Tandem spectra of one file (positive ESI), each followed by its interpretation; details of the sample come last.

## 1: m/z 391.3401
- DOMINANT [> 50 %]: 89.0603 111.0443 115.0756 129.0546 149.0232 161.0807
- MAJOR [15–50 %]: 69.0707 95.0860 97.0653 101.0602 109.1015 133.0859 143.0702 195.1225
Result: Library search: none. No formula scored well. Small ions: 97.0653 C6H9O+, 95.0860 C7H11+, 89.0603 C4H9O2+, 69.0707 C5H9+. Often a marker: 89.0603 (polyethylene glycol unit); isomers are possible. It comes off at 12.5 min.

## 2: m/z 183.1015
- DOMINANT [> 50 %]: 123.0810
- MAJOR [15–50 %]: 95.0864 [C7H11+ loss of C3H4O3] 113.9643 118.9680 137.0966 [C9H13O+ loss of CH2O2]
- MINOR [4–15 %]: 81.0708 [C6H9+] 109.0655 [C7H9O+ loss of C3H6O2] 109.1019 [C8H13+ loss of C2H2O3] 113.0604 [C6H9O2+ loss of C4H6O] 123.1172 124.0843 125.0603 [C7H9O2+ loss of C3H6O] 131.9748 141.9838
Result: Ion C10H15O3+, likely [M+H]+ of C10H14O3; structure open. It comes off at 12.9 min.

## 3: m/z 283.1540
- DOMINANT [> 50 %]: 69.0709 [C5H9+] 81.0709 [C6H9+] 83.0865 [C6H11+] 95.0864 [C7H11+] 97.1021 [C7H13+] 107.0864 [C8H11+] 109.1019 [C8H13+] 121.1018 123.0811 125.0967 [C8H13O+] 135.1174 [C10H15+]
- MAJOR [15–50 %]: 97.0656 [C6H9O+] 123.1175 [C9H15+] 251.2012
Result: Ion C15H23O5+, likely [M+H]+ of C15H22O5; structure open. It comes off at 12.6 min.

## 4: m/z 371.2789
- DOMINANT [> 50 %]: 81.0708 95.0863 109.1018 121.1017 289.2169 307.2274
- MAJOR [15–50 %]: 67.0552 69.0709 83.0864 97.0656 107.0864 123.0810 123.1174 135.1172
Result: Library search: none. Candidate ion formulas, none certain: C19H40NaO5+ 0.08. Small ions: 123.1174 C9H15+, 109.1018 C8H13+, 107.0864 C8H11+, 97.0656 C6H9O+, 95.0863 C7H11+, 83.0864 C6H11+, 81.0708 C6H9+, 69.0709 C5H9+, 67.0552 C5H7+. It comes off at 12.6 min.

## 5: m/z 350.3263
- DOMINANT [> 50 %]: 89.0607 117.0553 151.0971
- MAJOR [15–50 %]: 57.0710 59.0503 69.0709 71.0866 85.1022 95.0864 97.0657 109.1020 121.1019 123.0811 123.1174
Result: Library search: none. No formula scored well. Small ions: 123.1174 C9H15+, 117.0553 C5H9O3+, 109.1020 C8H13+, 97.0657 C6H9O+, 95.0864 C7H11+, 89.0607 C4H9O2+, 85.1022 C6H13+, 71.0866 C5H11+, 69.0709 C5H9+, 59.0503 C3H7O+. Often a marker: 89.0607 (polyethylene glycol unit); isomers are possible. It comes off at 12.6 min.

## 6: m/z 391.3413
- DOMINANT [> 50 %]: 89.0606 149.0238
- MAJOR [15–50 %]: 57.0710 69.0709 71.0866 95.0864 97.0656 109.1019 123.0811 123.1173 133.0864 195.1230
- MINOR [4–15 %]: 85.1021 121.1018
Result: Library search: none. No formula scored well. Small ions: 109.1019 C8H13+, 97.0656 C6H9O+, 95.0864 C7H11+, 89.0606 C4H9O2+, 85.1021 C6H13+, 71.0866 C5H11+, 69.0709 C5H9+. Often a marker: 89.0606 (polyethylene glycol unit); isomers are possible. It comes off at 13.0 min.

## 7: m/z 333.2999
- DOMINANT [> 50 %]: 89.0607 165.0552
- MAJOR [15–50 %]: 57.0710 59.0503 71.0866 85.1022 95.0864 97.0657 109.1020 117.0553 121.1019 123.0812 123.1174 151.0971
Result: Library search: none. No formula scored well. Small ions: 123.1174 C9H15+, 117.0553 C5H9O3+, 109.1020 C8H13+, 97.0657 C6H9O+, 95.0864 C7H11+, 89.0607 C4H9O2+, 85.1022 C6H13+, 71.0866 C5H11+. Often a marker: 89.0607 (polyethylene glycol unit); isomers are possible. It comes off at 12.6 min.

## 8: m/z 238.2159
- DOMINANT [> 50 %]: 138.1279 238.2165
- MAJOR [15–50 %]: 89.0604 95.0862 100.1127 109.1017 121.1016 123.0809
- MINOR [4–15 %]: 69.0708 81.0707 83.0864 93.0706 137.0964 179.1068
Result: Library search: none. No formula scored well. Small ions: 109.1017 C8H13+, 100.1127 C6H14N+, 95.0862 C7H11+, 93.0706 C7H9+, 83.0864 C6H11+, 81.0707 C6H9+, 69.0708 C5H9+. It comes off at 12.5 min.

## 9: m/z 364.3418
- DOMINANT [> 50 %]: 89.0606 151.0970 [C6H15O4+]
- MAJOR [15–50 %]: 69.0709 [C5H9+] 95.0864 [C7H11+] 97.0657 [C6H9O+] 99.0449 [C5H7O2+] 109.1019 [C8H13+] 113.0604 [C6H9O2+] 123.0810 123.1174 [C9H15+]
- MINOR [4–15 %]: 83.0865 [C6H11+] 121.1018 133.0864 137.0967 [C9H13O+]
Result: Best ion formula, uncertain: C20H46NO4+. It comes off at 12.9 min.
Chance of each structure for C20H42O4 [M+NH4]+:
2-[2-(2-tetradecoxyethoxy)ethoxy]ethanol, CCCCCCCCCCCCCCOCCOCCOCCO 0.44
2-[2-(2-tetradecan-2-yloxyethoxy)ethoxy]ethanol, CCCCCCCCCCCCC(C)OCCOCCOCCO 0.06
none of these 0.50

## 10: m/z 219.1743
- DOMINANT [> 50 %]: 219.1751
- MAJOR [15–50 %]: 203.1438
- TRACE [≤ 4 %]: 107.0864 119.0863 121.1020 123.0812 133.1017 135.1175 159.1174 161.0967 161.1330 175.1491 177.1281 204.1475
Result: The ion is C15H23O+. It comes off at 12.9 min.

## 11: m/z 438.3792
- DOMINANT [> 50 %]: 89.0606 133.0864 239.1495
- MAJOR [15–50 %]: 109.1019 [C8H13+]
- MINOR [4–15 %]: 57.0710 [C4H9+] 69.0709 [C5H9+] 81.0709 [C6H9+] 83.0865 [C6H11+] 95.0864 [C7H11+] 97.0656 [C6H9O+] 121.1018 123.0810 123.1174 [C9H15+] 177.1128
Result: Best ion formula, uncertain: C23H52NO6+. A better scan would help confirm this. It comes off at 12.8 min.
Chance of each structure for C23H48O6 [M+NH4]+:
2-[2-[2-[2-(2-tridecoxyethoxy)ethoxy]ethoxy]ethoxy]ethanol, CCCCCCCCCCCCCOCCOCCOCCOCCOCCO 0.14
CCCCCCCCCCCC(C)OCCOCCOCCOCCOCCO (in silico) 0.03
none of these 0.83

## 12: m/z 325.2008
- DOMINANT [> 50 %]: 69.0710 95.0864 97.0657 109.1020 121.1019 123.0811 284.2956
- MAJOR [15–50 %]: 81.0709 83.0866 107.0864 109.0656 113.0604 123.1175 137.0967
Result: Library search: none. No formula scored well. Small ions: 123.1175 C9H15+, 113.0604 C6H9O2+, 109.1020 C8H13+, 109.0656 C7H9O+, 107.0864 C8H11+, 97.0657 C6H9O+, 95.0864 C7H11+, 83.0866 C6H11+, 81.0709 C6H9+, 69.0710 C5H9+. It comes off at 13.0 min.

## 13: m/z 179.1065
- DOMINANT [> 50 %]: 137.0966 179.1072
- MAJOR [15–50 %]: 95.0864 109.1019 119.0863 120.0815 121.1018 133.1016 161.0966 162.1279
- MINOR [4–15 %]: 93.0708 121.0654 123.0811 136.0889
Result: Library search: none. No formula scored well. Losses from the precursor: H2O to 161.0966, C2H2O to 137.0966, C2H4O2 to 119.0863. Small ions: 120.0815 C8H10N+, 119.0863 C9H11+, 109.1019 C8H13+, 95.0864 C7H11+, 93.0708 C7H9+. Often a marker: 120.0815 (phenylalanine immonium); isomers are possible. It comes off at 12.6 min.

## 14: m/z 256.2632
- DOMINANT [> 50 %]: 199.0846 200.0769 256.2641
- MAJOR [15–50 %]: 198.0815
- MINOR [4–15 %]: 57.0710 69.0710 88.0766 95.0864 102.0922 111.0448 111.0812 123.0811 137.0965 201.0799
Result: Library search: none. No formula scored well. Small ions: 102.0922 C5H12NO+, 88.0766 C4H10NO+, 69.0710 C5H9+. It comes off at 12.9 min.

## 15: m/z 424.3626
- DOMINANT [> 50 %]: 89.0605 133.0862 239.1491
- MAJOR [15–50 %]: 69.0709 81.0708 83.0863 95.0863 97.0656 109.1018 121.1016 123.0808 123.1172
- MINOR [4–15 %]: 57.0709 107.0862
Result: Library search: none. No formula scored well. Small ions: 109.1018 C8H13+, 107.0862 C8H11+, 97.0656 C6H9O+, 95.0863 C7H11+, 89.0605 C4H9O2+, 83.0863 C6H11+, 81.0708 C6H9+, 69.0709 C5H9+, 57.0709 C4H9+. Often a marker: 89.0605 (polyethylene glycol unit); isomers are possible. It comes off at 12.5 min.

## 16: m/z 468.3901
- DOMINANT [> 50 %]: 89.0607 133.0864
- MAJOR [15–50 %]: 95.0864 [C7H11+] 109.1019 [C8H13+] 123.0812 123.1174 [C9H15+] 177.1130 283.1760
- MINOR [4–15 %]: 69.0710 [C5H9+] 81.0708 [C6H9+] 83.0865 [C6H11+] 97.0657 [C6H9O+] 107.0863 [C8H11+] 121.1017
Result: Ion C24H54NO7+, likely [M+NH4]+ of C24H50O7; structure open. Class: Organooxygen compounds. A better scan would help confirm this. It comes off at 12.9 min.
Chance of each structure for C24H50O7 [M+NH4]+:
Hexaethylene glycol monododecyl ether, CCCCCCCCCCCCOCCOCCOCCOCCOCCOCCO 0.27
CCCCCCCCCCC(C)OCCOCCOCCOCCOCCOCCO (in silico) 0.03
none of these 0.70

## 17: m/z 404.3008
- DOMINANT [> 50 %]: 69.0710 [C5H9+] 81.0709 [C6H9+] 83.0866 [C6H11+] 95.0865 [C7H11+] 97.0657 [C6H9O+] 97.1021 [C7H13+] 109.1020 [C8H13+] 111.0812 [C7H11O+] 121.1019 123.0811 125.0967 [C8H13O+] 189.1128 203.1284 217.1440
Result: Ion C21H42NO6+, likely [M+NH4]+ of C21H38O6; structure open. Class: Fatty Acyls. It comes off at 12.8 min.

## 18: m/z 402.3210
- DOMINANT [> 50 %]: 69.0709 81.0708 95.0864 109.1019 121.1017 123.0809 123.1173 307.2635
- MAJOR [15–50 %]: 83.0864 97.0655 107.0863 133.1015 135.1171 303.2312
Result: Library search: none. Candidate ion formulas, none certain: C26H44NS+ 0.13. Small ions: 109.1019 C8H13+, 107.0863 C8H11+, 97.0655 C6H9O+, 95.0864 C7H11+, 83.0864 C6H11+, 81.0708 C6H9+, 69.0709 C5H9+. It comes off at 12.6 min.

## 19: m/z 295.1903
- DOMINANT [> 50 %]: 69.0710 [C5H9+] 95.0864 [C7H11+] 109.1019 [C8H13+] 123.0811 137.0965 [C9H13O+]
- MAJOR [15–50 %]: 81.0709 [C6H9+] 83.0865 [C6H11+] 97.0657 [C6H9O+] 99.0449 [C5H7O2+] 107.0863 [C8H11+] 121.1019 123.1175 [C9H15+] 135.1174 [C10H15+] 149.1330 [C11H17+]
Result: Ion C17H27O4+, likely [M+H]+ of C17H26O4; structure open. It comes off at 13.0 min.

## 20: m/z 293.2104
- DOMINANT [> 50 %]: 81.0708 [C6H9+] 95.0862 [C7H11+] 109.1018 [C8H13+] 123.0808 233.1537
- MAJOR [15–50 %]: 57.0709 [C4H9+] 67.0552 [C5H7+] 69.0708 [C5H9+] 101.0604 [C5H9O2+] 107.0861 [C8H11+] 121.1016 123.1172 [C9H15+] 129.0550 [C6H9O3+] 293.2115 [precursor]
Result: Best ion formula, uncertain: C18H29O3+. It comes off at 12.5 min.

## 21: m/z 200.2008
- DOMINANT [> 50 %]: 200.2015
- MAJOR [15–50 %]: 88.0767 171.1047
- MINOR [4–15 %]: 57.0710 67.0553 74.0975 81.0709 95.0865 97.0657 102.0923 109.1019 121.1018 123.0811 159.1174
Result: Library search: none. No formula scored well. Small ions: 102.0923 C5H12NO+, 88.0767 C4H10NO+, 74.0975 C4H12N+. It comes off at 13.0 min.

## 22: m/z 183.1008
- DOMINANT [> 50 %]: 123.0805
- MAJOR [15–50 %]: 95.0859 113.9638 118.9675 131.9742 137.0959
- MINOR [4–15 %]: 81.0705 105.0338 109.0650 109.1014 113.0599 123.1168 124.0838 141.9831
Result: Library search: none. No formula scored well. Losses from the precursor: CH2O2 to 137.0959, C2H2O3 to 109.1014. Small ions: 95.0859 C7H11+, 81.0705 C6H9+. It comes off at 12.5 min.

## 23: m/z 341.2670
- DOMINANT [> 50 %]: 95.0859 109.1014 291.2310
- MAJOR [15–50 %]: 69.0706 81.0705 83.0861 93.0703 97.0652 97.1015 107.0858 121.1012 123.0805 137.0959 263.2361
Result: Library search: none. No formula scored well. Small ions: 97.1015 C7H13+, 95.0859 C7H11+, 93.0703 C7H9+, 83.0861 C6H11+, 81.0705 C6H9+, 69.0706 C5H9+. It comes off at 12.5 min.

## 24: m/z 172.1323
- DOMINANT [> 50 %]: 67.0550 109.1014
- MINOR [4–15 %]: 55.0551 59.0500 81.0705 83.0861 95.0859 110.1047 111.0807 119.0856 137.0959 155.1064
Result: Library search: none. No formula scored well. Small ions: 95.0859 C7H11+, 83.0861 C6H11+, 81.0705 C6H9+, 67.0550 C5H7+, 59.0500 C3H7O+. It comes off at 12.5 min.

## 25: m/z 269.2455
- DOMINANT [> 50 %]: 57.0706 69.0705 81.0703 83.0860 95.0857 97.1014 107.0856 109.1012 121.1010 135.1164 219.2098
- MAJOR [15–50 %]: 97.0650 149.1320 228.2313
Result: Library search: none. No formula scored well. Small ions: 69.0705 C5H9+, 57.0706 C4H9+. It comes off at 12.4 min.

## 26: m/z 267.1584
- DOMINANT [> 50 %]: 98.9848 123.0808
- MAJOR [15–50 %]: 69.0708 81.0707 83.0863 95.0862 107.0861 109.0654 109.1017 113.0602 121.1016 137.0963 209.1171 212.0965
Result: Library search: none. No formula scored well. Small ions: 109.1017 C8H13+, 109.0654 C7H9O+, 107.0861 C8H11+, 95.0862 C7H11+, 83.0863 C6H11+, 81.0707 C6H9+, 69.0708 C5H9+. It comes off at 12.5 min.

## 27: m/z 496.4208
- DOMINANT [> 50 %]: 89.0607 133.0866
- MAJOR [15–50 %]: 109.1020 [C8H13+] 177.1132 283.1763
- MINOR [4–15 %]: 57.0710 [C4H9+] 69.0710 [C5H9+] 71.0867 [C5H11+] 83.0866 [C6H11+] 95.0864 [C7H11+] 97.0657 [C6H9O+] 121.1018 123.0812 123.1175 [C9H15+]
Result: Best ion formula, uncertain: C26H58NO7+. It comes off at 12.8 min.
Chance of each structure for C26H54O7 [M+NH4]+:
3,6,9,12,15,18-Hexaoxadotriacontan-1-ol, CCCCCCCCCCCCCCOCCOCCOCCOCCOCCOCCO 0.41
none of these 0.59

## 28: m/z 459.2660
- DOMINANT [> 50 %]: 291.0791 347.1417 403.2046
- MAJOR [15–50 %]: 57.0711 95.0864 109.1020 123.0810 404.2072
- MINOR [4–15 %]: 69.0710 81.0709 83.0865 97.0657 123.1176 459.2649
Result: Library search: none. Candidate ion formulas, none certain: C29H35N2O3+ 0.53. The first would be C29H34N2O3 as [M+H]+. If C29H35N2O3+: fragments: 403.2046 C25H27N2O3+, 347.1417 C21H19N2O3+, 291.0791 C17H11N2O3+, 123.1176 C9H15+, 109.1020 C8H13+, 97.0657 C6H9O+, 95.0864 C7H11+, 83.0865 C6H11+, 81.0709 C6H9+, 69.0710 C5H9+, 57.0711 C4H9+. Losses from the precursor: C4H8 to 403.2046. It comes off at 13.0 min.

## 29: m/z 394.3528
- DOMINANT [> 50 %]: 89.0606 195.1233
- MAJOR [15–50 %]: 57.0710 [C4H9+] 69.0710 [C5H9+] 81.0709 [C6H9+] 83.0865 [C6H11+] 95.0864 [C7H11+] 97.0657 [C6H9O+] 109.1020 [C8H13+] 121.1018 123.0811 123.1174 [C9H15+] 133.0865
- MINOR [4–15 %]: 99.0450 [C5H7O2+]
Result: Best ion formula, uncertain: C21H48NO5+. A better scan would help confirm this. It comes off at 13.0 min.
Chance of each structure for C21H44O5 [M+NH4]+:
2-[2-[2-(2-tridecoxyethoxy)ethoxy]ethoxy]ethanol, CCCCCCCCCCCCCOCCOCCOCCOCCO 0.08
2-[2-[2-(2-tridecan-7-yloxyethoxy)ethoxy]ethoxy]ethanol, CCCCCCC(CCCCCC)OCCOCCOCCOCCO 0.04
CCCCCCCCCCCC(C)OCCOCCOCCOCCO (in silico) 0.03
none of these 0.85

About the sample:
Listed for the study as a whole: Synechococcus, environmental samples
Mass spectrometer: Q Exactive
Sample: method: Pos mode, MS2
Title: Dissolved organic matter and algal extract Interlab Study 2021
